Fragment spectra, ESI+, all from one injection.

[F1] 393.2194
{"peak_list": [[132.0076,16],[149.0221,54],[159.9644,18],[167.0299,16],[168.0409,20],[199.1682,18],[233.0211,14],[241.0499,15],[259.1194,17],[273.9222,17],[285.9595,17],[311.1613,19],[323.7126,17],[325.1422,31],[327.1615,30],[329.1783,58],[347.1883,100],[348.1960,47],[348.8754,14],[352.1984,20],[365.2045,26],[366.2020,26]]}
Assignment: Losses from the precursor: CH3NO to 348.1960. Observed at 13.0 min.

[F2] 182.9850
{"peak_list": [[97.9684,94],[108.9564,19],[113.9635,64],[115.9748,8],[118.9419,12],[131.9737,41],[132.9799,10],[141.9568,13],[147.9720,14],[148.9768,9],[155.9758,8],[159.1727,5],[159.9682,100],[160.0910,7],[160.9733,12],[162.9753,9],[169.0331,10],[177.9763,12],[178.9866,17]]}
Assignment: Reads as inorganic or metal-containing ion. Observed at 13.0 min.

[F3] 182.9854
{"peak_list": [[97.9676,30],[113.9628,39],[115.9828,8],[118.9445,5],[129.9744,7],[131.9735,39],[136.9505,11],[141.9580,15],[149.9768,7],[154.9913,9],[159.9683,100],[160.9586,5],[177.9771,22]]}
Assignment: Reads as inorganic or metal-containing ion. Observed at 13.0 min.

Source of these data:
Sample origin: Homo sapiens
Mass spectrometer: maXis
Preparation in this study: Fecal swab heads extracted with 90% ethanol-water, sonicated, dried and resuspended; reverse-phase C18 UHPLC on Bruker Impact HD qTOF, positive ESI, data-dependent MS/MS.
Study design: Fecal swab extracts from American Gut participants were profiled by untargeted LC-MS/MS. The design compares people who eat more than 30 types of plants per week with those who eat fewer than 10.
This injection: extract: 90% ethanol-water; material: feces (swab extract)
Dataset: AMG Veg 500 09222016
